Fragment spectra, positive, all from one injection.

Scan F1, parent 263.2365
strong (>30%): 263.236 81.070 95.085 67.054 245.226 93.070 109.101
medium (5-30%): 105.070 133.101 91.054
Composition C18H31O+; not identified further. Retention time: 219 s.
Peak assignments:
  263.236 = precursor
  245.226 = C18H29+
  133.101 = C10H13+
  109.101 = C8H13+
  105.070 = C8H9+
  95.085 = C7H11+
  93.070 = C7H9+
  91.054 = C7H7+
  81.070 = C6H9+
  67.054 = C5H7+

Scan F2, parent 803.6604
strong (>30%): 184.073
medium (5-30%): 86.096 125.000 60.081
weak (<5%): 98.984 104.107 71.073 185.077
Low-mass fragments fit 86.096 C5H12N+, 60.081 C3H10N+. No formula scored well. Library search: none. Retention time: 221 s.

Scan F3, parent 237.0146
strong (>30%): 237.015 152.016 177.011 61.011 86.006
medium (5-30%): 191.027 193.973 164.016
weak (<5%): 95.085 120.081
Tentatively 2-(4,5-dihydro-1,3-thiazol-2-yl)-1,3-benzothiazol-6-ol, Oc1ccc2nc(C3=NCCS3)sc2c1 (C10H8N2OS2, [M+H]+). Retention time: 223 s.
Possible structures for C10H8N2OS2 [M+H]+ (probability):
  51% 2-(4,5-dihydro-1,3-thiazol-2-yl)-1,3-benzothiazol-6-ol, Oc1ccc2nc(C3=NCCS3)sc2c1
  4% 2-(4,5-dihydro-1,3-thiazol-2-yl)-1,2-benzothiazol-3-one, O=c1c2ccccc2sn1C1=NCCS1
  4% 2-(4,5-dihydro-1,3-thiazol-2-yl)-1,3-benzothiazol-4-ol, Oc1cccc2sc(C3=NCCS3)nc12
  41% not listed
Peak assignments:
  237.015 = precursor
  191.027 = C9H7N2OS+
  177.011 = C8H5N2OS+
  164.016 = C8H6NOS+
  152.016 = C7H6NOS+
  86.006 = C3H4NS+
  61.011 = C2H5S+

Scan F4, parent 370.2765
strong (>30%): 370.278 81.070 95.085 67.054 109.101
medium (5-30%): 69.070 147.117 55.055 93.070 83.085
Low-mass fragments fit 147.117 C11H15+, 109.101 C8H13+, 95.085 C7H11+, 93.070 C7H9+, 83.085 C6H11+, 81.070 C6H9+, 69.070 C5H9+, 67.054 C5H7+, 55.055 C4H7+. Ranked ion formulas (unconfirmed): C21H40NO2S+, score 0.30. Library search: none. Retention time: 225 s.

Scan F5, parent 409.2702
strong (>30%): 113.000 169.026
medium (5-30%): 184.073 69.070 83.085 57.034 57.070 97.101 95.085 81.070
Likely formula C20H41O6P ([M+H]+, ion C20H42O6P+). Retention time: 227 s.
Possible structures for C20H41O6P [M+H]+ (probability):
  19% CCCCCCCCCCCCCCCC1OCC(COP(=O)(O)OC)O1 (in silico)
  81% not listed
Peak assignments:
  169.026 = C4H10O5P+
  113.000 = CH6O4P+
  97.101 = C7H13+
  95.085 = C7H11+
  83.085 = C6H11+
  81.070 = C6H9+
  69.070 = C5H9+
  57.070 = C4H9+
  57.034 = C3H5O+

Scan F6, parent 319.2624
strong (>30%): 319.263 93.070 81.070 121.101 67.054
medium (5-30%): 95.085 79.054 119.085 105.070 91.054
A weak lead: FA 20:3;O methyl ester, C21H36O3, [M+H-H2O]+. Retention time: 227 s.
Peak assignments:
  319.263 = precursor
  121.101 = C9H13+
  119.085 = C9H11+
  105.070 = C8H9+
  95.085 = C7H11+
  93.070 = C7H9+
  91.054 = C7H7+
  81.070 = C6H9+
  79.054 = C6H7+
  67.054 = C5H7+

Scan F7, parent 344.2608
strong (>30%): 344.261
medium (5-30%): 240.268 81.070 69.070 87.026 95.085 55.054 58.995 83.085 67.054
Ranked ion formulas (unconfirmed): C19H38NO2S+, score 0.52. Top candidate: [M+H]+ of C19H37NO2S. Assuming C19H38NO2S+: assigned ions: 240.268 C16H34N+, 95.085 C7H11+, 87.026 C4H7S+, 83.085 C6H11+, 81.070 C6H9+, 69.070 C5H9+, 67.054 C5H7+, 58.995 C2H3S+, 55.054 C4H7+. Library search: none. Retention time: 228 s.

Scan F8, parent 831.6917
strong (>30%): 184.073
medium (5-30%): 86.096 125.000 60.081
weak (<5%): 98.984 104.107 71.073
Tentative composition C47H96N2O7P+. This ion alone may not settle the call. Retention time: 232 s.
Peak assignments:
  184.073 = C5H15NO4P+
  125.000 = C2H6O4P+
  86.096 = C5H12N+
  60.081 = C3H10N+

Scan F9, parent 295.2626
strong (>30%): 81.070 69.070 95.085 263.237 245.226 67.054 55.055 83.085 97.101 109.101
A weak lead: FA 18:1;O methyl ester, C19H36O3, [M+H-H2O]+. Retention time: 237 s.
Peak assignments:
  263.237 = C18H31O+
  245.226 = C18H29+
  109.101 = C8H13+
  97.101 = C7H13+
  95.085 = C7H11+
  83.085 = C6H11+
  81.070 = C6H9+
  69.070 = C5H9+
  67.054 = C5H7+
  55.055 = C4H7+

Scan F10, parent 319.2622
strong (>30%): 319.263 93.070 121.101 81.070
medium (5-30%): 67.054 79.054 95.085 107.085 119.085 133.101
A weak lead: FA 20:3;O methyl ester, C21H36O3, [M+H-H2O]+. Retention time: 238 s.
Peak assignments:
  319.263 = precursor
  133.101 = C10H13+
  121.101 = C9H13+
  119.085 = C9H11+
  107.085 = C8H11+
  95.085 = C7H11+
  93.070 = C7H9+
  81.070 = C6H9+
  79.054 = C6H7+
  67.054 = C5H7+

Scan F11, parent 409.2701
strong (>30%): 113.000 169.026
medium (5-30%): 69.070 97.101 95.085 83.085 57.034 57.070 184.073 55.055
Likely formula C20H41O6P ([M+H]+, ion C20H42O6P+). Retention time: 238 s.
Possible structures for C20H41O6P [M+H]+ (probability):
  19% CCCCCCCCCCCCCCCC1OCC(COP(=O)(O)OC)O1 (in silico)
  81% not listed
Peak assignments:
  169.026 = C4H10O5P+
  113.000 = CH6O4P+
  97.101 = C7H13+
  95.085 = C7H11+
  83.085 = C6H11+
  69.070 = C5H9+
  57.070 = C4H9+
  57.034 = C3H5O+
  55.055 = C4H7+

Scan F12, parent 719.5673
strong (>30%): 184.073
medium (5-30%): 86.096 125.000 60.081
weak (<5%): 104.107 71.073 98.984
Likely formula C39H79N2O7P ([M+H]+, ion C39H80N2O7P+). Retention time: 238 s.
Peak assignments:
  184.073 = C5H15NO4P+
  125.000 = C2H6O4P+
  86.096 = C5H12N+
  60.081 = C3H10N+

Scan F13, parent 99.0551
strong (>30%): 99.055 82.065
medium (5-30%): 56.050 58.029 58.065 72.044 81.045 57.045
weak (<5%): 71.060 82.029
Likely formula C4H6N2O ([M+H]+, ion C4H7N2O+). Retention time: 246 s.
Peak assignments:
  99.055 = precursor
  82.029 = C4H4NO+
  81.045 = C4H5N2+
  72.044 = C3H6NO+
  71.060 = C3H7N2+
  58.029 = C2H4NO+
  57.045 = C2H5N2+
  56.050 = C3H6N+

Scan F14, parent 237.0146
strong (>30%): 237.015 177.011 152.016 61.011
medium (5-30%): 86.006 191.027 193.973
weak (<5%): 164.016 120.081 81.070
Tentatively 2-(4,5-dihydro-1,3-thiazol-2-yl)-1,3-benzothiazol-6-ol, Oc1ccc2nc(C3=NCCS3)sc2c1 (C10H8N2OS2, [M+H]+). Retention time: 247 s.
Possible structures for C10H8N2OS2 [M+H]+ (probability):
  51% 2-(4,5-dihydro-1,3-thiazol-2-yl)-1,3-benzothiazol-6-ol, Oc1ccc2nc(C3=NCCS3)sc2c1
  4% 2-(4,5-dihydro-1,3-thiazol-2-yl)-1,2-benzothiazol-3-one, O=c1c2ccccc2sn1C1=NCCS1
  4% 2-(4,5-dihydro-1,3-thiazol-2-yl)-1,3-benzothiazol-4-ol, Oc1cccc2sc(C3=NCCS3)nc12
  41% not listed
Peak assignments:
  237.015 = precursor
  191.027 = C9H7N2OS+
  177.011 = C8H5N2OS+
  164.016 = C8H6NOS+
  152.016 = C7H6NOS+
  86.006 = C3H4NS+
  61.011 = C2H5S+

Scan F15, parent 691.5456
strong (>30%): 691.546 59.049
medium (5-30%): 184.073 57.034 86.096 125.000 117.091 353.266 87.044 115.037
Low-mass fragments fit 117.091 C6H13O2+, 87.044 C4H7O2+, 86.096 C5H12N+, 59.049 C3H7O+, 57.034 C3H5O+. No formula scored well. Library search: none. Retention time: 248 s.

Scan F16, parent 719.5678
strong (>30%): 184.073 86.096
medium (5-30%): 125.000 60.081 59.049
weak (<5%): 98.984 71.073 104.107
Likely formula C39H79N2O7P ([M+H]+, ion C39H80N2O7P+). Retention time: 249 s.
Peak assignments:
  184.073 = C5H15NO4P+
  125.000 = C2H6O4P+
  86.096 = C5H12N+
  60.081 = C3H10N+
  59.049 = C3H7O+

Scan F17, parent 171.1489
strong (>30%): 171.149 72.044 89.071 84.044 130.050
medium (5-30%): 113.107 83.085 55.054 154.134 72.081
Likely formula C9H18N2O ([M+H]+, ion C9H19N2O+). Retention time: 250 s.
Peak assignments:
  171.149 = precursor
  113.107 = C6H13N2+
  89.071 = C3H9N2O+
  84.044 = C4H6NO+
  83.085 = C6H11+
  72.081 = C4H10N+
  72.044 = C3H6NO+
  55.054 = C4H7+

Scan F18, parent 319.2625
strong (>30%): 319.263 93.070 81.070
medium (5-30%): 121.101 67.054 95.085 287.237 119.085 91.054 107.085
A weak lead: FA 20:3;O methyl ester, C21H36O3, [M+H-H2O]+. Retention time: 251 s.
Peak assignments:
  319.263 = precursor
  287.237 = C20H31O+
  121.101 = C9H13+
  119.085 = C9H11+
  107.085 = C8H11+
  95.085 = C7H11+
  93.070 = C7H9+
  91.054 = C7H7+
  81.070 = C6H9+
  67.054 = C5H7+

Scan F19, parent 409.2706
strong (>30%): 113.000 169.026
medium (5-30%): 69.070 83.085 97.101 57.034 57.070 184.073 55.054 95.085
Likely formula C20H41O6P ([M+H]+, ion C20H42O6P+). Retention time: 251 s.
Possible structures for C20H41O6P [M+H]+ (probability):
  19% CCCCCCCCCCCCCCCC1OCC(COP(=O)(O)OC)O1 (in silico)
  81% not listed
Peak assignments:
  169.026 = C4H10O5P+
  113.000 = CH6O4P+
  97.101 = C7H13+
  95.085 = C7H11+
  83.085 = C6H11+
  69.070 = C5H9+
  57.070 = C4H9+
  57.034 = C3H5O+
  55.054 = C4H7+

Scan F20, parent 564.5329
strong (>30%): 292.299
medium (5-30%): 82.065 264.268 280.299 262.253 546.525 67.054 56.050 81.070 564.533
A weak lead: Cer 36:2;O2, C36H69NO3, [M+H]+. Retention time: 254 s.
Peak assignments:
  564.533 = precursor
  546.525 = C36H68NO2+
  292.299 = C20H38N+
  280.299 = C19H38N+
  264.268 = C18H34N+
  262.253 = C18H32N+
  82.065 = C5H8N+
  81.070 = C6H9+
  67.054 = C5H7+
  56.050 = C3H6N+

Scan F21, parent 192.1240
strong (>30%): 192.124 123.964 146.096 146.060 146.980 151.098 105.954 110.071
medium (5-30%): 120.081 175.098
Tentative composition C9H14N5+. Retention time: 255 s.

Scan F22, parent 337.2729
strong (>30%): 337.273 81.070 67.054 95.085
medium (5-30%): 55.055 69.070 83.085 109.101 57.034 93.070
Likely the lipid MG 18:2 (C21H38O4, [M+H-H2O]+). Retention time: 256 s.
Peak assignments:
  337.273 = precursor
  109.101 = C8H13+
  95.085 = C7H11+
  93.070 = C7H9+
  83.085 = C6H11+
  81.070 = C6H9+
  69.070 = C5H9+
  67.054 = C5H7+
  57.034 = C3H5O+
  55.055 = C4H7+

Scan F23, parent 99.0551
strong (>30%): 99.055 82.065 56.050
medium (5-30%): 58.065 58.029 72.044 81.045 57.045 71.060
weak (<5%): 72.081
Likely formula C4H6N2O ([M+H]+, ion C4H7N2O+). Retention time: 257 s.
Peak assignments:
  99.055 = precursor
  81.045 = C4H5N2+
  72.044 = C3H6NO+
  71.060 = C3H7N2+
  58.029 = C2H4NO+
  57.045 = C2H5N2+
  56.050 = C3H6N+

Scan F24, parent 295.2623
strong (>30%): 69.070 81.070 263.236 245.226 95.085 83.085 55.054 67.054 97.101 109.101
A weak lead: FA 18:1;O methyl ester, C19H36O3, [M+H-H2O]+. Retention time: 258 s.
Peak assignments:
  263.236 = C18H31O+
  245.226 = C18H29+
  109.101 = C8H13+
  97.101 = C7H13+
  95.085 = C7H11+
  83.085 = C6H11+
  81.070 = C6H9+
  69.070 = C5H9+
  67.054 = C5H7+
  55.054 = C4H7+

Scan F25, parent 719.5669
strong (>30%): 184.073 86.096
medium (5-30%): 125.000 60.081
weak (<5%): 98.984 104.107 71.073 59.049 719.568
Likely formula C39H79N2O7P ([M+H]+, ion C39H80N2O7P+). Retention time: 260 s.
Peak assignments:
  719.568 = precursor
  184.073 = C5H15NO4P+
  125.000 = C2H6O4P+
  98.984 = H4O4P+
  86.096 = C5H12N+
  60.081 = C3H10N+

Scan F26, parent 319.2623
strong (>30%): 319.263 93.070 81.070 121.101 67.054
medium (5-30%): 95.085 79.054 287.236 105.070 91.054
A weak lead: FA 20:3;O methyl ester, C21H36O3, [M+H-H2O]+. Retention time: 262 s.
Peak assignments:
  319.263 = precursor
  287.236 = C20H31O+
  121.101 = C9H13+
  105.070 = C8H9+
  95.085 = C7H11+
  93.070 = C7H9+
  91.054 = C7H7+
  81.070 = C6H9+
  79.054 = C6H7+
  67.054 = C5H7+

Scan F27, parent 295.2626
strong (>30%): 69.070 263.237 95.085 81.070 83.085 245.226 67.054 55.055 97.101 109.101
A weak lead: FA 18:1;O methyl ester, C19H36O3, [M+H-H2O]+. Retention time: 269 s.
Peak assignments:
  263.237 = C18H31O+
  245.226 = C18H29+
  109.101 = C8H13+
  97.101 = C7H13+
  95.085 = C7H11+
  83.085 = C6H11+
  81.070 = C6H9+
  69.070 = C5H9+
  67.054 = C5H7+
  55.055 = C4H7+

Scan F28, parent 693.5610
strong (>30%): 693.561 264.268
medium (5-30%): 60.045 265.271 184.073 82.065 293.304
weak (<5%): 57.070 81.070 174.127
A weak lead: PC O-30:0, C38H78NO7P, [M+H]+. What was isolated is the M+1 isotope of that ion. Retention time: 271 s.

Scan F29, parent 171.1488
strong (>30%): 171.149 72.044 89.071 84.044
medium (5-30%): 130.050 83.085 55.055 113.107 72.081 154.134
Likely formula C9H18N2O ([M+H]+, ion C9H19N2O+). Retention time: 272 s.
Peak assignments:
  171.149 = precursor
  113.107 = C6H13N2+
  89.071 = C3H9N2O+
  84.044 = C4H6NO+
  83.085 = C6H11+
  72.081 = C4H10N+
  72.044 = C3H6NO+
  55.055 = C4H7+

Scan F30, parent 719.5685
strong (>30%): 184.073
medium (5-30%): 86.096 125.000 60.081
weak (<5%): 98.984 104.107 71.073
Likely formula C39H79N2O7P ([M+H]+, ion C39H80N2O7P+). Retention time: 273 s.
Peak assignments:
  184.073 = C5H15NO4P+
  125.000 = C2H6O4P+
  98.984 = H4O4P+
  86.096 = C5H12N+
  60.081 = C3H10N+

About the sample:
Source: Mus musculus
Mass spectrometer: Q Exactive
Sample: method: C8 reverse phase, positive ESI, Q Exactive Plus, ddMS2; stomach position: middle; time: 89 days; material: stomach tissue; health: Chagas disease (infected)
Data set: Mice GIMap Stomach Positive
